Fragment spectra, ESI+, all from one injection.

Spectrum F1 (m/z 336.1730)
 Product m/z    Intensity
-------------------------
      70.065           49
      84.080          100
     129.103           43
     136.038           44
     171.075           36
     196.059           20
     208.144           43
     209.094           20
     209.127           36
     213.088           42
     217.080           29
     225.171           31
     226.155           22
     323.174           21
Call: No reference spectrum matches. Formula: undetermined. Fragments with one fitting formula: 129.103 C6H13N2O+, 84.080 C5H10N+, 70.065 C4H8N+. RT = 32 s

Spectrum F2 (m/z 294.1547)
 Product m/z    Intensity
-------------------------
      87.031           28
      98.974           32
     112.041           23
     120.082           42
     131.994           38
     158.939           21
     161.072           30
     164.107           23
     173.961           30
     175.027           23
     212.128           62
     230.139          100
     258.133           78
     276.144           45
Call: Ion C12H24NO7+, likely [M+H]+ of C12H23NO7; structure open. RT = 33 s

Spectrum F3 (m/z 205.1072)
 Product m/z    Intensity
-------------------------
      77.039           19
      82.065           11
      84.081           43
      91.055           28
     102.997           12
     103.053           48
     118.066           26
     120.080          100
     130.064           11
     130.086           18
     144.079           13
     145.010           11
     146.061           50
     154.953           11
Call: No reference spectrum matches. Formula: undetermined. Fragments with one fitting formula: 130.086 C6H12NO2+, 120.080 C8H10N+, 84.081 C5H10N+, 82.065 C5H8N+. RT = 35 s

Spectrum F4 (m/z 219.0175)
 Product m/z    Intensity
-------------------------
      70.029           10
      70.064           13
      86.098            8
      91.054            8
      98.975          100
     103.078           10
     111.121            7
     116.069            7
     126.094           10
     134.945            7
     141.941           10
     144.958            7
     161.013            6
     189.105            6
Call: Reads as inorganic or metal-containing ion. This scan alone may not settle the call. Confidence 0.78. RT = 37 s

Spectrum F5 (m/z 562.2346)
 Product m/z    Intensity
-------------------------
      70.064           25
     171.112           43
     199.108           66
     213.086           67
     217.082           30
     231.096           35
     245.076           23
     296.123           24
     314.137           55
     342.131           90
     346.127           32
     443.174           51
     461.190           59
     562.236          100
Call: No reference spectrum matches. Formula: undetermined. Fragments with one fitting formula: 171.112 C8H15N2O2+, 70.064 C4H8N+. RT = 44 s

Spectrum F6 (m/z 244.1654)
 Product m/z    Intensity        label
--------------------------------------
      72.079            7
      99.044           11    C5H7O2+
     101.009            7
     117.056           15
     119.017            9
     124.021            9
     125.071            6   C6H9N2O+
     127.049          100  C5H7N2O2+
     128.055           14
     160.070            7
     181.095            7
     183.072            6
     185.104            6
     208.971            6
Call: Tentative composition C11H22N3O3+. Confidence 0.66. RT = 50 s

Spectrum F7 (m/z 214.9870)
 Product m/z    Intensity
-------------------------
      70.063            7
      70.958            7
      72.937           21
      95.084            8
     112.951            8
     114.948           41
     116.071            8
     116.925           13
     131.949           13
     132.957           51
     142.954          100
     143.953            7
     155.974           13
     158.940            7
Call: Reads as inorganic or metal-containing ion. Confidence 0.80. RT = 52 s

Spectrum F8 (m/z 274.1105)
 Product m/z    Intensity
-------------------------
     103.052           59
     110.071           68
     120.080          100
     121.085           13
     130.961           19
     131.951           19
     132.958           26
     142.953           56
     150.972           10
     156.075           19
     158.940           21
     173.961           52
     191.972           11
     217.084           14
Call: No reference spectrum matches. Formula: undetermined. Fragments with one fitting formula: 120.080 C8H10N+, 110.071 C5H8N3+. RT = 66 s

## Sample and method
Organism or sample type: Pseudomonas aeruginosa
MS platform: impact
Sample metadata: strain: PAO1; porcine gastric mucin % w/v: 1; medium: ASMDM artificial sputum medium; time: 72 h; setting: static 24-well plate, 37 C
Data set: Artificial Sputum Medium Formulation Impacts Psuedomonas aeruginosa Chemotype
